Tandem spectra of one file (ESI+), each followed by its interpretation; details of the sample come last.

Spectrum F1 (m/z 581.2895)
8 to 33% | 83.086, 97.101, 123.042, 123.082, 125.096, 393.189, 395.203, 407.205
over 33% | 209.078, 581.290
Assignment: By mass alone: 97.101 C7H13+, 83.086 C6H11+. No confident formula. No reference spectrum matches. It comes off at 263 s.

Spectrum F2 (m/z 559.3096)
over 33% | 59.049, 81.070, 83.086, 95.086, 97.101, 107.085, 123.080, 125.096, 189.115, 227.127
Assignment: By mass alone: 107.085 C8H11+, 97.101 C7H13+, 95.086 C7H11+, 83.086 C6H11+, 81.070 C6H9+, 59.049 C3H7O+. No confident formula. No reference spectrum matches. It comes off at 264 s.

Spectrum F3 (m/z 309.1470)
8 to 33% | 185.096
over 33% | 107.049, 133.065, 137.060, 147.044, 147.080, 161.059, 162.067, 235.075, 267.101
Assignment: Neutral losses: C3H6 to 267.101. Ranked ion formulas (unconfirmed): C20H21O3+, score 0.35. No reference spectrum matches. It comes off at 264 s.

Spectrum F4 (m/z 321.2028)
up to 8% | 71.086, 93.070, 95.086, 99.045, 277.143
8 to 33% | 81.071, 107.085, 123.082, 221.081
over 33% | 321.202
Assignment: By mass alone: 107.085 C8H11+, 99.045 C5H7O2+, 95.086 C7H11+, 93.070 C7H9+, 81.071 C6H9+, 71.086 C5H11+. No confident formula. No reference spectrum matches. It comes off at 265 s.

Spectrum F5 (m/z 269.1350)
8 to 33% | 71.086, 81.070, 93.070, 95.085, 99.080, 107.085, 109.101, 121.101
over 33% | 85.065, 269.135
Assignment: Ion formula probably C12H22NaO5+. The call may need more than this one scan. It comes off at 266 s.
Peak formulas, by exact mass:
269.135 = precursor
109.101 = C8H13+
107.085 = C8H11+
99.080 = C6H11O+
95.085 = C7H11+
93.070 = C7H9+
85.065 = C5H9O+
81.070 = C6H9+
71.086 = C5H11+

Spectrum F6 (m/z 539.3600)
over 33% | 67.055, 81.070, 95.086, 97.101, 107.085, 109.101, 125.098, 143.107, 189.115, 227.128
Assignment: Ion formula probably C30H51O8+. It comes off at 266 s.
Peak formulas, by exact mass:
227.128 = C12H19O4+
143.107 = C8H15O2+
109.101 = C8H13+
107.085 = C8H11+
97.101 = C7H13+
95.086 = C7H11+
81.070 = C6H9+
67.055 = C5H7+

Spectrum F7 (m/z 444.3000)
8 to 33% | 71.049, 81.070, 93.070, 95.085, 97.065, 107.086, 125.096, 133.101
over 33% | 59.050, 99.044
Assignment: By mass alone: 133.101 C10H13+, 107.086 C8H11+, 95.085 C7H11+, 93.070 C7H9+, 81.070 C6H9+, 59.050 C3H7O+. No confident formula. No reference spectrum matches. It comes off at 266 s.

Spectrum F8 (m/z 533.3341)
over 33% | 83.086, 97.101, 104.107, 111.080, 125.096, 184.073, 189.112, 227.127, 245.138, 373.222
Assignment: By mass alone: 104.107 C5H14NO+, 97.101 C7H13+, 83.086 C6H11+. Ranked ion formulas (unconfirmed): C26H50N2O7P+, score 0.09. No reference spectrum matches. It comes off at 267 s.

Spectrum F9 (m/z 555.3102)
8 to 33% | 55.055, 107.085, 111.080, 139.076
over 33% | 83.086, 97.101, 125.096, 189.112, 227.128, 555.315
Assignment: Ion formula probably C27H48NaO10+. It comes off at 267 s.
Peak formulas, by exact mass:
555.315 = precursor
227.128 = C12H19O4+
189.112 = C9H17O4+
139.076 = C8H11O2+
111.080 = C7H11O+
107.085 = C8H11+
97.101 = C7H13+
83.086 = C6H11+
55.055 = C4H7+

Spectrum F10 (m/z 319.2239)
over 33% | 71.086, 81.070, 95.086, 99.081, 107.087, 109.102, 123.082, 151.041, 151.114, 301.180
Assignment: By mass alone: 109.102 C8H13+, 107.087 C8H11+, 99.081 C6H11O+, 95.086 C7H11+, 81.070 C6H9+, 71.086 C5H11+. No confident formula. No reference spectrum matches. It comes off at 268 s.

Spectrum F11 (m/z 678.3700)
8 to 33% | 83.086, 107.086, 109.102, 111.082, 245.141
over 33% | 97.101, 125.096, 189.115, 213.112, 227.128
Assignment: By mass alone: 109.102 C8H13+, 107.086 C8H11+, 97.101 C7H13+, 83.086 C6H11+. No confident formula. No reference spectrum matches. It comes off at 268 s.

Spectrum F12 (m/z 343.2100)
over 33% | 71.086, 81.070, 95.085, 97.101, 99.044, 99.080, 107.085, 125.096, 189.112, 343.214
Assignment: Ion formula probably C18H31O6+. The call may need more than this one scan. It comes off at 269 s.
Peak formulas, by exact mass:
343.214 = precursor
189.112 = C9H17O4+
107.085 = C8H11+
99.080 = C6H11O+
99.044 = C5H7O2+
97.101 = C7H13+
95.085 = C7H11+
81.070 = C6H9+
71.086 = C5H11+

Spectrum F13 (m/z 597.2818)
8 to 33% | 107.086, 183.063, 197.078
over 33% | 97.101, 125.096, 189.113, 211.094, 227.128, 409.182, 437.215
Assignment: By mass alone: 107.086 C8H11+, 97.101 C7H13+. No confident formula. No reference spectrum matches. It comes off at 269 s.

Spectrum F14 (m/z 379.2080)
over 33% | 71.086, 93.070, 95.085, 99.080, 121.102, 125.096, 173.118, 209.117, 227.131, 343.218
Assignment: By mass alone: 95.085 C7H11+, 93.070 C7H9+, 71.086 C5H11+. No confident formula. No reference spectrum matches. It comes off at 269 s.

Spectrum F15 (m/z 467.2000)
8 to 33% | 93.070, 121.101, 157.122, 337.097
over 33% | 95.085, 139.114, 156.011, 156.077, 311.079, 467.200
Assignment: Ion formula probably C21H31N4O6S+. It comes off at 270 s.
Peak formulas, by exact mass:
467.200 = precursor
337.097 = C14H17N4O4S+
311.079 = C12H15N4O4S+
157.122 = C9H17O2+
156.077 = C6H10N3O2+
156.011 = C6H6NO2S+
95.085 = C7H11+
93.070 = C7H9+

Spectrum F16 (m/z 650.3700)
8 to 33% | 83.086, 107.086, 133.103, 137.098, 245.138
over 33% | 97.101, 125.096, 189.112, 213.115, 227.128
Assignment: By mass alone: 107.086 C8H11+, 97.101 C7H13+, 83.086 C6H11+. No confident formula. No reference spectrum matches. It comes off at 270 s.

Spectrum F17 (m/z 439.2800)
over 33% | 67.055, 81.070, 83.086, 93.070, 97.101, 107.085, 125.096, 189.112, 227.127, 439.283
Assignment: By mass alone: 107.085 C8H11+, 97.101 C7H13+, 93.070 C7H9+, 83.086 C6H11+, 81.070 C6H9+, 67.055 C5H7+. Ranked ion formulas (unconfirmed): C23H39N2O6+, score 0.19; C21H44O7P+, score 0.10. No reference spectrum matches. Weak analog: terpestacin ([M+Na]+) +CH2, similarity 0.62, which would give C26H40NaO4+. It comes off at 270 s.

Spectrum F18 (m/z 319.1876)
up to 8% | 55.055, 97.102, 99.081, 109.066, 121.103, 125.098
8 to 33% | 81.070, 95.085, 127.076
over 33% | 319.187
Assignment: C17H28NaO4+; most likely C17H28O4 as [M+Na]+. No structure assigned. It comes off at 271 s.
Peak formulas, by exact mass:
319.187 = precursor
127.076 = C7H11O2+
99.081 = C6H11O+
97.102 = C7H13+
95.085 = C7H11+
81.070 = C6H9+
55.055 = C4H7+

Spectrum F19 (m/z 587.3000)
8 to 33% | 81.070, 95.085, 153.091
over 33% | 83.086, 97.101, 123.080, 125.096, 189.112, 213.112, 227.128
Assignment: By mass alone: 97.101 C7H13+, 95.085 C7H11+, 83.086 C6H11+, 81.070 C6H9+. Ranked ion formulas (unconfirmed): C36H43O7+, score 0.18; C29H48O10P+, score 0.12. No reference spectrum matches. It comes off at 272 s.

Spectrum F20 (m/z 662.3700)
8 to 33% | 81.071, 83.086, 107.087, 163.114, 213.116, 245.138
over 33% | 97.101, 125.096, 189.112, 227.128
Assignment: Ion formula probably C32H56NO13+. A better scan would help confirm this. It comes off at 272 s.
Peak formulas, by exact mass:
245.138 = C12H21O5+
227.128 = C12H19O4+
213.116 = C14H15NO+•
189.112 = C9H17O4+
107.087 = C8H11+
97.101 = C7H13+
83.086 = C6H11+
81.071 = C6H9+

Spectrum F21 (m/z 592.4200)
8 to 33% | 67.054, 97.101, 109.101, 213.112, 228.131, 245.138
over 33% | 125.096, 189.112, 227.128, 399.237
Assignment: Ranked ion formulas (unconfirmed): C34H58NO7+, score 0.62. If C34H58NO7+: fragments: 399.237 C21H35O7+, 245.138 C12H21O5+, 227.128 C12H19O4+, 213.112 C11H17O4+, 189.112 C9H17O4+, 109.101 C8H13+, 97.101 C7H13+, 67.054 C5H7+. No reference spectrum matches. It comes off at 273 s.

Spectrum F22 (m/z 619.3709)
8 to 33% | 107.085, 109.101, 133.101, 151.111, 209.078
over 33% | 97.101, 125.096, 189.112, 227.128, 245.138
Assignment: Ion formula probably C31H55O12+. This ion alone may not settle the call. It comes off at 274 s.
Peak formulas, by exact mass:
245.138 = C12H21O5+
227.128 = C12H19O4+
189.112 = C9H17O4+
151.111 = C10H15O+
133.101 = C10H13+
109.101 = C8H13+
107.085 = C8H11+
97.101 = C7H13+

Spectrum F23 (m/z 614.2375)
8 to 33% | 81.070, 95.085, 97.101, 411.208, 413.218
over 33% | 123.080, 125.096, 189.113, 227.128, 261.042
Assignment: By mass alone: 97.101 C7H13+, 95.085 C7H11+, 81.070 C6H9+. No confident formula. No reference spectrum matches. It comes off at 274 s.

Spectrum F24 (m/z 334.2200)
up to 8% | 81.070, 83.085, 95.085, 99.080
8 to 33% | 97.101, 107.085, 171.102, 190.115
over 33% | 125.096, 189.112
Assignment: Tentatively 9-(hexanoyloxymethoxy)-9-oxononanoic acid, CCCCCC(=O)OCOC(=O)CCCCCCCC(=O)O or a related isomer (C16H28O6, [M+NH4]+). It comes off at 274 s.
Peak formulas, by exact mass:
189.112 = C9H17O4+
171.102 = C9H15O3+
107.085 = C8H11+
99.080 = C6H11O+
97.101 = C7H13+
95.085 = C7H11+
83.085 = C6H11+
81.070 = C6H9+
Candidates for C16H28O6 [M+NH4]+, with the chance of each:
9-(hexanoyloxymethoxy)-9-oxononanoic acid, CCCCCC(=O)OCOC(=O)CCCCCCCC(=O)O: 0.29
something else: 0.71

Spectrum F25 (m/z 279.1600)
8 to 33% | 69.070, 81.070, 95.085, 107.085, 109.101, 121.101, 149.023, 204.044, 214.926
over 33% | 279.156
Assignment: By mass alone: 109.101 C8H13+, 107.085 C8H11+, 95.085 C7H11+, 81.070 C6H9+, 69.070 C5H9+. Ranked ion formulas (unconfirmed): C16H23O4+, score 0.29. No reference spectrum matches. It comes off at 275 s.

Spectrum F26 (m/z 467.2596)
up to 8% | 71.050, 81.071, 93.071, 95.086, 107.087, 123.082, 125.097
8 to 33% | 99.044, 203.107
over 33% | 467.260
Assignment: By mass alone: 107.087 C8H11+, 95.086 C7H11+, 93.071 C7H9+, 81.071 C6H9+, 71.050 C4H7O+. No confident formula. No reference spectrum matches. It comes off at 276 s.

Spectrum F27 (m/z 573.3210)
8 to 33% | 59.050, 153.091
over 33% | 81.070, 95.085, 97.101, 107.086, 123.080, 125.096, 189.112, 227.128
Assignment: By mass alone: 107.086 C8H11+, 97.101 C7H13+, 95.085 C7H11+, 81.070 C6H9+, 59.050 C3H7O+. Ranked ion formulas (unconfirmed): C36H45O6+, score 0.16. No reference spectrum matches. It comes off at 277 s.

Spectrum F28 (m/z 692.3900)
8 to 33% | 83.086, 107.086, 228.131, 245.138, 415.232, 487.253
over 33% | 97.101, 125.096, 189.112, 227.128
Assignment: Ion formula probably C33H58NO14+. A better scan would help confirm this. It comes off at 277 s.
Peak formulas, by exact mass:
487.253 = C24H39O10+
415.232 = C21H35O8+
245.138 = C12H21O5+
227.128 = C12H19O4+
189.112 = C9H17O4+
107.086 = C8H11+
97.101 = C7H13+
83.086 = C6H11+

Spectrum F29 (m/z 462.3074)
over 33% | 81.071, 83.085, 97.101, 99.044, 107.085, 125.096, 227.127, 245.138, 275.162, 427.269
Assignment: Ion formula probably C23H44NO8+. It comes off at 278 s.
Peak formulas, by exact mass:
427.269 = C23H39O7+ (H2O + NH3 lost)
245.138 = C12H21O5+
227.127 = C12H19O4+
107.085 = C8H11+
99.044 = C5H7O2+
97.101 = C7H13+
83.085 = C6H11+
81.071 = C6H9+

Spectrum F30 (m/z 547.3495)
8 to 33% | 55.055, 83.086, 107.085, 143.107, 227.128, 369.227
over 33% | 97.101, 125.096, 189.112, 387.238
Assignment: C28H51O10+; most likely C28H50O10 as [M+H]+. No structure assigned. It comes off at 278 s.
Peak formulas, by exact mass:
387.238 = C20H35O7+
369.227 = C20H33O6+
227.128 = C12H19O4+
189.112 = C9H17O4+
143.107 = C8H15O2+
107.085 = C8H11+
97.101 = C7H13+
83.086 = C6H11+
55.055 = C4H7+

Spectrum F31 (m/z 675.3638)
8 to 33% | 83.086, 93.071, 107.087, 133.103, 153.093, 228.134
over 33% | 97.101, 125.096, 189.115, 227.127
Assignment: By mass alone: 107.087 C8H11+, 97.101 C7H13+, 93.071 C7H9+, 83.086 C6H11+. No confident formula. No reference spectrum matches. It comes off at 279 s.

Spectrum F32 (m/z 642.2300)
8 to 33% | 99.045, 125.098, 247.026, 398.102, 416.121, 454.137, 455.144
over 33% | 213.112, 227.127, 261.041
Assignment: By mass alone: 99.045 C5H7O2+. No confident formula. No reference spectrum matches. It comes off at 280 s.

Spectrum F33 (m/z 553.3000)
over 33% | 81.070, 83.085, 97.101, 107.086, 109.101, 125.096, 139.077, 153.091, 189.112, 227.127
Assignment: Ion formula probably C29H45O10+. This ion alone may not settle the call. It comes off at 280 s.
Peak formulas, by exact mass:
227.127 = C12H19O4+
189.112 = C9H17O4+
153.091 = C9H13O2+
109.101 = C8H13+
107.086 = C8H11+
97.101 = C7H13+
83.085 = C6H11+
81.070 = C6H9+

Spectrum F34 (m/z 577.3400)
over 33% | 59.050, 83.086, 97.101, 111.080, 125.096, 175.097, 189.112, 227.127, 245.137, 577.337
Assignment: Ion formula probably C29H51O11+. The selected precursor is its M+2 isotope peak. It comes off at 281 s.

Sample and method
Organism: Homo sapiens
Instrument: Q Exactive
Study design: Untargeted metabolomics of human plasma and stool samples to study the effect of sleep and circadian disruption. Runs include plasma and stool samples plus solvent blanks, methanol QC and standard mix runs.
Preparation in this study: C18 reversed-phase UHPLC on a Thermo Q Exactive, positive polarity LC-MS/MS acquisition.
Sample: method: C18 RP-UHPLC, positive mode, Q Exactive; material: feces
Study: ONR HumanStudy
Keywords: Sleep
